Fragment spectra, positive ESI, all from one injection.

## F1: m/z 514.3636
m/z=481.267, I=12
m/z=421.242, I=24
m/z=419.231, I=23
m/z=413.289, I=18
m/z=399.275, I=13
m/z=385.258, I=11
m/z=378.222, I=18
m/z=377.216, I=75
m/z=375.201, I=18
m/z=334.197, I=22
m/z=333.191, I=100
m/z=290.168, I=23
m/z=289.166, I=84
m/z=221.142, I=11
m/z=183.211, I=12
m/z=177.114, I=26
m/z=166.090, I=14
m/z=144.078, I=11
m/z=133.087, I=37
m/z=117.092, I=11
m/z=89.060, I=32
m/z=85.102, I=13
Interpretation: Small ions: 89.060 C4H9O2+, 85.102 C6H13+. Often a marker: 89.060 (polyethylene glycol unit); isomers are possible. RT = 9.0 min

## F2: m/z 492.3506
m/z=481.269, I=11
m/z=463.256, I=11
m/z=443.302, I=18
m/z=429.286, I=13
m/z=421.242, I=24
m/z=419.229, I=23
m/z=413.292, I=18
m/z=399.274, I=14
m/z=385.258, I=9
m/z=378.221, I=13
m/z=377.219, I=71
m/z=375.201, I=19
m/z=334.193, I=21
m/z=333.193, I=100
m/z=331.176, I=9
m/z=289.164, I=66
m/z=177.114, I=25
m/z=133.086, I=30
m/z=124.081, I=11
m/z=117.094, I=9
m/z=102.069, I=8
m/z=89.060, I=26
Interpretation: Small ions: 133.086 C6H13O3+, 89.060 C4H9O2+. Often a marker: 133.086 (polyethylene glycol unit), 89.060 (polyethylene glycol unit); isomers are possible. RT = 9.0 min

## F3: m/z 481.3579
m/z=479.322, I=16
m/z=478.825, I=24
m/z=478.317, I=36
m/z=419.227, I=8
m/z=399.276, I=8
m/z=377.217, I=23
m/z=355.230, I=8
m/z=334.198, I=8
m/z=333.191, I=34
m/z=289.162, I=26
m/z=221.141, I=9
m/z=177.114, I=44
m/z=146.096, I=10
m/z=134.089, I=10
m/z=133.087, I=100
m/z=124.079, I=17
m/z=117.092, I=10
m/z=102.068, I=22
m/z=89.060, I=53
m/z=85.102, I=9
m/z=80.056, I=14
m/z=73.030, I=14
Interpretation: Small ions: 133.087 C6H13O3+, 89.060 C4H9O2+, 85.102 C6H13+. Often a marker: 133.087 (polyethylene glycol unit), 89.060 (polyethylene glycol unit); isomers are possible. RT = 9.0 min

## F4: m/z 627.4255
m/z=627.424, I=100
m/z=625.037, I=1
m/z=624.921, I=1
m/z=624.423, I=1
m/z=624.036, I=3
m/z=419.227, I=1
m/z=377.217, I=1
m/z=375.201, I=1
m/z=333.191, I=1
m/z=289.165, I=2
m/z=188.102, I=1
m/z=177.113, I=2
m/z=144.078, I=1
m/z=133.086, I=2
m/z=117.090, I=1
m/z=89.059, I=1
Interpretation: Small ions: 133.086 C6H13O3+, 89.059 C4H9O2+. Often a marker: 133.086 (polyethylene glycol unit), 89.059 (polyethylene glycol unit); isomers are possible. RT = 9.2 min

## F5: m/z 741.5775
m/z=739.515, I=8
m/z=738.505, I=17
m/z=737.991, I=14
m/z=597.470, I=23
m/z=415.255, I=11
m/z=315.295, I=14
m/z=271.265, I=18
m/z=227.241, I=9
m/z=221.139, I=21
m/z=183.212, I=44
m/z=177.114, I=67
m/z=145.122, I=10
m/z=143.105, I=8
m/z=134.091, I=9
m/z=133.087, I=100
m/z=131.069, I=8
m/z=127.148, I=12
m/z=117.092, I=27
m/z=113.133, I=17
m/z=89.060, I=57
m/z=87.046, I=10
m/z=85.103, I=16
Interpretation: Tentative composition C43H82O7P+. Another ion of the same compound would help confirm this. RT = 9.2 min

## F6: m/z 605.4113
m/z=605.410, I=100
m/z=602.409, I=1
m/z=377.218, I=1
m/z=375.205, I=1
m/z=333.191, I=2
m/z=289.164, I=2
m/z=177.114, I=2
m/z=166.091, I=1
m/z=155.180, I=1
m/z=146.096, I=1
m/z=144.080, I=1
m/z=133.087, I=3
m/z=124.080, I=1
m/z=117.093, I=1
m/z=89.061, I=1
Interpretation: Small ions: 155.180 C11H23+, 146.096 C10H12N+, 133.087 C6H13O3+. Often a marker: 133.087 (polyethylene glycol unit); isomers are possible. RT = 9.2 min

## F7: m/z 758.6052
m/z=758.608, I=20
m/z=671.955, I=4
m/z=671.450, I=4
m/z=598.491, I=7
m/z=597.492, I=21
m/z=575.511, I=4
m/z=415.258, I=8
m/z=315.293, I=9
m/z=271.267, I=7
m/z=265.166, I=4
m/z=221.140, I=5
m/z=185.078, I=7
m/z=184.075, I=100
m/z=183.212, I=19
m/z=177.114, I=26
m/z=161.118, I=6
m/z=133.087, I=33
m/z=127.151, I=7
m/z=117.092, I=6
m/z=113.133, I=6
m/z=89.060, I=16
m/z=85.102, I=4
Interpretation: Tentative composition C43H85NO7P+. RT = 9.2 min.
Peak formulas, by exact mass: 113.133: C8H17+; 117.092: C6H13O2+; 161.118: C8H17O3+; 184.075: C12H10NO+; 758.608: precursor

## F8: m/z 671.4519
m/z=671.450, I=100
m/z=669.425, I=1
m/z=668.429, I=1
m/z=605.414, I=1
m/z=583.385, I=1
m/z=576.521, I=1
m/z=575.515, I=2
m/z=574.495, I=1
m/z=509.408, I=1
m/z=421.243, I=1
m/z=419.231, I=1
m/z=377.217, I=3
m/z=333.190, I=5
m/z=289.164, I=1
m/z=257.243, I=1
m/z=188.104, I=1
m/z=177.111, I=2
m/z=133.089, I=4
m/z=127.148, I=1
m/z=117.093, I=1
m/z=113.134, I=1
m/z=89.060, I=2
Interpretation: Small ions: 127.148 C9H19+, 89.060 C4H9O2+. Often a marker: 89.060 (polyethylene glycol unit); isomers are possible. RT = 9.2 min

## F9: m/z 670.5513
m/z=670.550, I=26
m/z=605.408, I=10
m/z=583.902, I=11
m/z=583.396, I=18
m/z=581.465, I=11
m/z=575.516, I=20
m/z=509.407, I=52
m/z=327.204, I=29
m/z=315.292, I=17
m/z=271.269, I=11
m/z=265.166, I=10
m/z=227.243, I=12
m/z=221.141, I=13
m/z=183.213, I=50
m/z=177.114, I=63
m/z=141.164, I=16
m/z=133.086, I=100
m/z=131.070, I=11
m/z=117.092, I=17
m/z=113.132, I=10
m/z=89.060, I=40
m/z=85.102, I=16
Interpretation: Small ions: 141.164 C10H21+, 133.086 C6H13O3+, 131.070 C6H11O3+, 117.092 C6H13O2+, 113.132 C8H17+, 89.060 C4H9O2+. Often a marker: 133.086 (polyethylene glycol unit), 89.060 (polyethylene glycol unit); isomers are possible. RT = 9.3 min

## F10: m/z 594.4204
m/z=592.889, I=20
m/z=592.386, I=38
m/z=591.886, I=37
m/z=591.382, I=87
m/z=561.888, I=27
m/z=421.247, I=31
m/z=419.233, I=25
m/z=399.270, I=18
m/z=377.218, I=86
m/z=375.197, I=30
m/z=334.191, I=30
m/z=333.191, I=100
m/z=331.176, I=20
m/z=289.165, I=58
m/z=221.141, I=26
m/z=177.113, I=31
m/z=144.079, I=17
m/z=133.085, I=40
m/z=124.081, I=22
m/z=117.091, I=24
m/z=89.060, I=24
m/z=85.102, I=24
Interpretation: Small ions: 117.091 C6H13O2+, 89.060 C4H9O2+. Often a marker: 89.060 (polyethylene glycol unit); isomers are possible. RT = 9.3 min

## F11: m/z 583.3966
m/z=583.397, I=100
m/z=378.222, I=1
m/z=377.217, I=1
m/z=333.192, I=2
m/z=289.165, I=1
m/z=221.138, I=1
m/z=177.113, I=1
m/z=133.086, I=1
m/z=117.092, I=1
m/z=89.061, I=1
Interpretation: Small ions: 133.086 C6H13O3+, 117.092 C6H13O2+. Often a marker: 133.086 (polyethylene glycol unit); isomers are possible. RT = 9.4 min

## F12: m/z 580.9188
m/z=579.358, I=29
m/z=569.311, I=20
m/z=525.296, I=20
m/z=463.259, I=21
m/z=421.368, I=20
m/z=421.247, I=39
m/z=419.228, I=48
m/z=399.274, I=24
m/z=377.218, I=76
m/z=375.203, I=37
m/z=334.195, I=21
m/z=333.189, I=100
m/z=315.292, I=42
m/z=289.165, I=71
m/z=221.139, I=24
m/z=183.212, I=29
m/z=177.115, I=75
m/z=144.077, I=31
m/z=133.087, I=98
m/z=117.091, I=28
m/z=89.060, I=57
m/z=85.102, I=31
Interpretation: Small ions: 117.091 C6H13O2+, 89.060 C4H9O2+, 85.102 C6H13+. Often a marker: 89.060 (polyethylene glycol unit); isomers are possible. RT = 9.4 min

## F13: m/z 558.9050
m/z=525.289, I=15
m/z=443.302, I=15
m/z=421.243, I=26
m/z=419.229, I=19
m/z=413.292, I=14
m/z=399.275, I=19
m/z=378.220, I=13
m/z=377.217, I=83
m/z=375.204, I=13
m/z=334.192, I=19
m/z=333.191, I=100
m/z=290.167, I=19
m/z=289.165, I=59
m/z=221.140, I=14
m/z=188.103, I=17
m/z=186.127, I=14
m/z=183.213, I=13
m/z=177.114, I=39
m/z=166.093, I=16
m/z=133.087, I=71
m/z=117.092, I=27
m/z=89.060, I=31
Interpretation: Small ions: 89.060 C4H9O2+. Often a marker: 89.060 (polyethylene glycol unit); isomers are possible. RT = 9.4 min

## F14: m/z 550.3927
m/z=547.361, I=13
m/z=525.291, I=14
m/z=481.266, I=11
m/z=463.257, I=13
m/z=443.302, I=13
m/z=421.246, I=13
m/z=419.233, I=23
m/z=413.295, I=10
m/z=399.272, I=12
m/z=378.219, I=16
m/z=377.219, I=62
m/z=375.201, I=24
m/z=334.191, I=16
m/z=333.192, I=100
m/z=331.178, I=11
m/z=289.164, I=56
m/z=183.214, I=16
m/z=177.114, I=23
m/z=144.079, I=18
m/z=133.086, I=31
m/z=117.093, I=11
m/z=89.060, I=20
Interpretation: Small ions: 133.086 C6H13O3+, 89.060 C4H9O2+. Often a marker: 133.086 (polyethylene glycol unit), 89.060 (polyethylene glycol unit); isomers are possible. RT = 9.4 min

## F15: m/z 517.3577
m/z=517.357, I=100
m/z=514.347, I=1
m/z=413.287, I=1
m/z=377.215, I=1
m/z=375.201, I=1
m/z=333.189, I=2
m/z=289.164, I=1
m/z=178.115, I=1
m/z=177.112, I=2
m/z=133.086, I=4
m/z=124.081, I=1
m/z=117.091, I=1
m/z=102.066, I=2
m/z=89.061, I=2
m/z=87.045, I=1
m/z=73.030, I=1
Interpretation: Small ions: 133.086 C6H13O3+, 117.091 C6H13O2+. Often a marker: 133.086 (polyethylene glycol unit); isomers are possible. RT = 9.4 min

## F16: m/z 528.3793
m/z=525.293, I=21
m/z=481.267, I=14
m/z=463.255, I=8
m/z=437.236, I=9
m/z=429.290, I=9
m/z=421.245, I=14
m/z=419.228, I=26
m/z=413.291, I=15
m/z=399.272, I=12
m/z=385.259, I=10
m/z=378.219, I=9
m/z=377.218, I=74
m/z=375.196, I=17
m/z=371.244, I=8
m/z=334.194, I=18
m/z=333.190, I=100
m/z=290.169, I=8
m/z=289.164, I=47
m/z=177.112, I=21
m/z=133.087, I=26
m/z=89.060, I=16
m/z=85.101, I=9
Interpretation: Small ions: 89.060 C4H9O2+, 85.101 C6H13+. Often a marker: 89.060 (polyethylene glycol unit); isomers are possible. RT = 9.4 min

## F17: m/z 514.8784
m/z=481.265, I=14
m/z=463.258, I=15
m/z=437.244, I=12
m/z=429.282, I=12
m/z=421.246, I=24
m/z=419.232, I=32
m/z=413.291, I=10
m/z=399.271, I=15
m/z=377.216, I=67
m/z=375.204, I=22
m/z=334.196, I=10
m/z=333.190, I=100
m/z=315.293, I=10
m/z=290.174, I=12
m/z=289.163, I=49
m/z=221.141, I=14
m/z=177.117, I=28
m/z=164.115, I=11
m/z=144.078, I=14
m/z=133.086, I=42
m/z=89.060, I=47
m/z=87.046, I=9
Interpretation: Small ions: 133.086 C6H13O3+, 89.060 C4H9O2+. Often a marker: 133.086 (polyethylene glycol unit), 89.060 (polyethylene glycol unit); isomers are possible. RT = 9.5 min

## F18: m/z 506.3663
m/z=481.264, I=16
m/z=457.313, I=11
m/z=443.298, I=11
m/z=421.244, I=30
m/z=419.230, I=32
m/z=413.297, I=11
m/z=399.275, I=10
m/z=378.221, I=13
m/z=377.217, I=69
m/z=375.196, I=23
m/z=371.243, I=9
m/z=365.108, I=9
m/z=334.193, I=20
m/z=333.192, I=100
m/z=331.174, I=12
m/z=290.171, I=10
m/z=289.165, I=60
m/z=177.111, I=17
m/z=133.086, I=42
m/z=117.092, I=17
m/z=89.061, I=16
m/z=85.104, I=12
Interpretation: Small ions: 133.086 C6H13O3+. Often a marker: 133.086 (polyethylene glycol unit); isomers are possible. RT = 9.5 min

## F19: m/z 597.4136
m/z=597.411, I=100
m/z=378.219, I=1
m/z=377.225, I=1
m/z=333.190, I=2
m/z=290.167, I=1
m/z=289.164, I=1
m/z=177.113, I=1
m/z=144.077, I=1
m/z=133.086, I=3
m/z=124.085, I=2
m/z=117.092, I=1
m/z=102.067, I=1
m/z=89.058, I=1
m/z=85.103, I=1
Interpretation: Small ions: 133.086 C6H13O3+, 117.092 C6H13O2+. Often a marker: 133.086 (polyethylene glycol unit); isomers are possible. RT = 9.8 min

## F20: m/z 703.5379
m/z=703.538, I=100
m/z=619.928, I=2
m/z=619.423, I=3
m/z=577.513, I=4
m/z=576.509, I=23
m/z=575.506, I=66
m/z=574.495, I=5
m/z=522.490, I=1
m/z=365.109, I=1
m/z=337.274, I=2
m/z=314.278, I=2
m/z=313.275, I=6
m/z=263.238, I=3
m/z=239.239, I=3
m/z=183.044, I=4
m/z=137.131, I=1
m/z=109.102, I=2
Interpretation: Tentative formulas, best first: C38H76N2O7P+ (75% of fragment height). RT = 9.8 min

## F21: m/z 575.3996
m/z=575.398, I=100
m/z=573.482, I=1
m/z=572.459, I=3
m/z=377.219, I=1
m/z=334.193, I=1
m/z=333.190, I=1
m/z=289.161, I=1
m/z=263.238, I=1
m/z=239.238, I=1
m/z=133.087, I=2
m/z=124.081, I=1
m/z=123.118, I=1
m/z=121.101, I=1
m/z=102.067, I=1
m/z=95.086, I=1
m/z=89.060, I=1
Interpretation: Small ions: 133.087 C6H13O3+, 121.101 C9H13+, 89.060 C4H9O2+. Often a marker: 133.087 (polyethylene glycol unit), 89.060 (polyethylene glycol unit); isomers are possible. RT = 9.9 min

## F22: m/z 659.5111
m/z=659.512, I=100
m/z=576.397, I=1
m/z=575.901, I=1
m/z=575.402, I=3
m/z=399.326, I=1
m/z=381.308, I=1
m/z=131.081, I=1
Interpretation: Tentative composition C36H72N2O6P+. This scan alone may not settle the call. RT = 9.9 min

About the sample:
Source given for the study: food metagenome
Instrument: maXis
Method: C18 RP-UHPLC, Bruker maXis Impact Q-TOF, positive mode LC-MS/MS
Extract: ethanol
Material: food and beverage
Title: Global Foodomics dataset 3500
